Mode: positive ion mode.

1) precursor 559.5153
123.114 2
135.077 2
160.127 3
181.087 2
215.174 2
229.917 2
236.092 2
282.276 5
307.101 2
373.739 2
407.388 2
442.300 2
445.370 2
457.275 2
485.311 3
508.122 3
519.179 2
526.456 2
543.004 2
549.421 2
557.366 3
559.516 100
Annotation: Tentative composition C34H68N2NaO2+. Another ion of the same compound would help confirm this. Eluted at 10.5 min.

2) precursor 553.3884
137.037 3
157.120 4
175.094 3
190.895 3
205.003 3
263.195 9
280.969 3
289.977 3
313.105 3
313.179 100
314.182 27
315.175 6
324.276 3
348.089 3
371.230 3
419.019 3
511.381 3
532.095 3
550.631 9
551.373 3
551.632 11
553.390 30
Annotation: Tentative composition C30H58NaO5S+. Eluted at 10.9 min.
Ranked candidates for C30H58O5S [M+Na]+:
- Didodecyl 3,3'-sulphinylbispropionate, CCCCCCCCCCCCOC(=O)CC[S+]([O-])CCC(=O)OCCCCCCCCCCCC: 37%
- not listed: 63%

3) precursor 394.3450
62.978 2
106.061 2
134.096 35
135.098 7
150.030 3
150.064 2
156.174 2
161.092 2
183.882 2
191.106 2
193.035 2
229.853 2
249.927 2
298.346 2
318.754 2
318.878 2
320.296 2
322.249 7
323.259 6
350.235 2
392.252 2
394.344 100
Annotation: Ion C28H44N+, likely [M+H]+ of C28H43N; structure open. A better scan would help confirm this. Eluted at 10.6 min.
Ranked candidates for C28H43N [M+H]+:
- DODPA, CC(C)(C)CC(C)(C)c1ccc(Nc2ccc(C(C)(C)CC(C)(C)C)cc2)cc1: 30%
- CCC(C)CC(C)(C)c1ccc(Nc2ccc(C(C)(C)CC(C)(C)C)cc2)cc1: 4%
- not listed: 66%

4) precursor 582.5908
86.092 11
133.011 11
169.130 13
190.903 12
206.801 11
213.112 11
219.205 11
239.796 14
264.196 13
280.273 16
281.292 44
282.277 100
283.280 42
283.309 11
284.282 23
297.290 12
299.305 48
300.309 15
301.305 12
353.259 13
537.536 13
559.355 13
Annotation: Tentative composition C36H76N3O2+. Another ion of the same compound would help confirm this. Eluted at 10.5 min.

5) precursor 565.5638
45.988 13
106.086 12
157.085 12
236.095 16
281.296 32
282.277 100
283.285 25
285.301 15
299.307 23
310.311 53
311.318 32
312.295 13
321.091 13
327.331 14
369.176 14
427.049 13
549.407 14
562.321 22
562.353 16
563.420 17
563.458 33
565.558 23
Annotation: Tentative composition C36H73N2O2+. A better scan would help confirm this. Eluted at 10.3 min.

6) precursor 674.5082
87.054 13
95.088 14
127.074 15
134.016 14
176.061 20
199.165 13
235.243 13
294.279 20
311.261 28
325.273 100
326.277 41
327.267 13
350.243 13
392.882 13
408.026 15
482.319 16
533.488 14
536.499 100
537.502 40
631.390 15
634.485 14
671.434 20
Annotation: Losses from the precursor: C2H8NO4P to 533.488. Low-mass fragments fit 87.054 C3H7N2O+. No confident formula. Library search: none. Eluted at 10.6 min.

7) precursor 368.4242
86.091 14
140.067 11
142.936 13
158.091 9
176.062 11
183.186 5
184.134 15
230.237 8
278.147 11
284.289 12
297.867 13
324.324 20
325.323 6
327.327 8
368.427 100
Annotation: Tentative composition C25H54N+. A better scan would help confirm this. Eluted at 10.3 min.

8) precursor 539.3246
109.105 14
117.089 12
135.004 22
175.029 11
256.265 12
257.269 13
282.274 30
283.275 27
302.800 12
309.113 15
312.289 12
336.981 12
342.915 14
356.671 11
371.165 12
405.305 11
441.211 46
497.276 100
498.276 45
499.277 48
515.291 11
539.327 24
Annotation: Losses from the precursor: C3H6 to 497.276. Composition C31H49NaO4P+; not identified further. Another ion of the same compound would help confirm this. Some main peaks are unassigned, so the spectrum may be mixed. Eluted at 10.4 min.

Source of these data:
Study organism: Homo sapiens
MS platform: maXis
Preparation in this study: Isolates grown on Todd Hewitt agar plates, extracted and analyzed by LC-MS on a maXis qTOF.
Medium: Todd Hewitt agar
Material: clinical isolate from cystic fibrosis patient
Study: CF Strains Todd Hewitt Agar
Keywords: Cystic fibrosis, bacterial isolates
